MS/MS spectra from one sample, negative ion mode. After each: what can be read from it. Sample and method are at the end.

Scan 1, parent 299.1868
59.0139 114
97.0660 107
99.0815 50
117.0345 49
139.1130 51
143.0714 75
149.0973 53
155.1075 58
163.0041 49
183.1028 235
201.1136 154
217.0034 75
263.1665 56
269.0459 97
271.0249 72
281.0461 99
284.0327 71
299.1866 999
Tentatively the lipid FA 16:2;O3 (C16H28O5, [M-H]-). Collision energy 27.5.
Peaks: 299.1866 C16H27O5- precursor | 263.1665 C16H23O3- | 201.1136 C10H17O4- | 183.1028 C10H15O3- | 155.1075 C9H15O2- | 149.0973 C10H13O- | 143.0714 C7H11O3- | 139.1130 C9H15O- | 117.0345 C8H5O- | 99.0815 C6H11O- | 97.0660 C6H9O- | 59.0139 C2H3O2-

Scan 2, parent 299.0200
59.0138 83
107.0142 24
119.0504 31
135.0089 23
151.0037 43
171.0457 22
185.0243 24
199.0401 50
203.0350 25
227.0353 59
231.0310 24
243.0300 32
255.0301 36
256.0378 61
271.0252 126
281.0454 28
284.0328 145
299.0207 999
Ion formula C15H7O7-; adduct and structure open. Collision energy 27.5.

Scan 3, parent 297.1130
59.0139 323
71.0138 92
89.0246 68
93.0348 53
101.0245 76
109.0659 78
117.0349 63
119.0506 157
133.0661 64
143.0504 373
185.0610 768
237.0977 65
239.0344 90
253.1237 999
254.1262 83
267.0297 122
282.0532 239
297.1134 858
Precursor loses CO2 to 253.1237. Tentative formulas, best first: C18H17O4- 0.60. Top candidate: [M-H]- of C18H18O4. If C18H17O4-: fragments: 253.1237 C17H17O2-, 185.0610 C12H9O2-, 143.0504 C10H7O-, 133.0661 C9H9O-, 119.0506 C8H7O-, 117.0349 C8H5O-, 109.0659 C7H9O-, 101.0245 C4H5O3-, 93.0348 C6H5O-, 89.0246 C3H5O3-, 71.0138 C3H3O2-, 59.0139 C2H3O2-. Collision energy 27.5.

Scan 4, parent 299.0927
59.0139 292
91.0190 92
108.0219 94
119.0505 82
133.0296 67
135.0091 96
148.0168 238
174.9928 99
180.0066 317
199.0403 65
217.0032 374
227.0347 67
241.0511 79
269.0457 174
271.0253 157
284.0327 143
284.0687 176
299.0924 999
[M-H]- of C17H16O5; best candidate, uncertain: 2',4'-dihydroxy-3,4-dimethoxychalcone, COc1ccc(C=CC(=O)c2ccc(O)cc2O)cc1OC. Collision energy 27.5.
Structure candidates for C17H16O5 [M-H]-, most likely first: 52% 2',4'-dihydroxy-3,4-dimethoxychalcone, COc1ccc(C=CC(=O)c2ccc(O)cc2O)cc1OC | 7% COc1cccc(C=CC(=O)c2ccc(O)cc2O)c1OC | 41% none of these
Peaks: 299.0924 C17H15O5- precursor | 284.0687 C16H12O5-• | 269.0457 C15H9O5- | 241.0511 C14H9O4- | 227.0347 C13H7O4- | 199.0403 C12H7O3- | 133.0296 C8H5O2- | 119.0505 C8H7O- | 108.0219 C6H4O2-• | 59.0139 C2H3O2-

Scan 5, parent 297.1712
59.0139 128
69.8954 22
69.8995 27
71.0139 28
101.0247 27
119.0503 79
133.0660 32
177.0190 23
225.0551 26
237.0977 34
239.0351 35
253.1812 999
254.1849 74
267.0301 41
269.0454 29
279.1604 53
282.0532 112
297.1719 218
Likely formula C16H26O5 ([M-H]-, ion C16H25O5-). Collision energy 27.5.
Peaks: 297.1719 C16H25O5- precursor | 279.1604 C16H23O4- | 253.1812 C15H25O3- | 119.0503 C8H7O- | 59.0139 C2H3O2-

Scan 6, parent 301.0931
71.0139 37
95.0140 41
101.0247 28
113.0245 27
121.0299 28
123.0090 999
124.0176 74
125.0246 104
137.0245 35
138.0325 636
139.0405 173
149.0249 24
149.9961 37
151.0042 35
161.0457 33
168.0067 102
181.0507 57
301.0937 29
[M-H]- of C13H18O8; a weak lead is Tachioside, COc1cc(OC2OC(CO)C(O)C(O)C2O)ccc1O or something close to it. Class: Organooxygen compounds. Collision energy 27.5.
Structure candidates for C13H18O8 [M-H]-, most likely first: 18% Tachioside, COc1cc(OC2OC(CO)C(O)C(O)C2O)ccc1O | 5% Methoxybenzenediol + O-Hex, COc1cc(O)ccc1OC1OC(CO)C(O)C(O)C1O | 77% none of these
Peaks: 301.0937 C13H17O8- precursor | 181.0507 C9H9O4- | 168.0067 C7H4O5-• | 139.0405 C7H7O3- | 138.0325 C7H6O3-• | 125.0246 C6H5O3- | 95.0140 C5H3O2-

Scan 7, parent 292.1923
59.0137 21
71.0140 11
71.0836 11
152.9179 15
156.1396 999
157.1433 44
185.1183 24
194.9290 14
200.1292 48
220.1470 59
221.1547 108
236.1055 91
[M-H]- of C17H27NO3, probably Nonivamide, CCCCCCCCC(=O)NCc1ccc(O)c(OC)c1. Class: Phenols. Collision energy 27.5.
Structure candidates for C17H27NO3 [M-H]-, most likely first: 74% Nonivamide, CCCCCCCCC(=O)NCc1ccc(O)c(OC)c1 | 16% Nordihydrocapsaicin, COc1cc(CNC(=O)CCCCCC(C)C)ccc1O | 10% none of these
Peaks: 221.1547 C14H21O2- | 200.1292 C10H18NO3- | 156.1396 C9H18NO-

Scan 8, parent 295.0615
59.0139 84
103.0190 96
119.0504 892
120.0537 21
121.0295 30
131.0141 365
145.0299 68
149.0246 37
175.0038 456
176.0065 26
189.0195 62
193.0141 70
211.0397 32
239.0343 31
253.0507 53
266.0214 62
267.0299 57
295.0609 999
Ion formula C17H11O5-; adduct and structure open. Collision energy 27.5.
Peaks: 295.0609 C17H11O5- precursor | 253.0507 C15H9O4- | 193.0141 C9H5O5- | 149.0246 C8H5O3- | 145.0299 C9H5O2- | 59.0139 C2H3O2-

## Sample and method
Source given for the study: Rhynchosia volubilis
Mass spectrometer: Q Exactive
Project: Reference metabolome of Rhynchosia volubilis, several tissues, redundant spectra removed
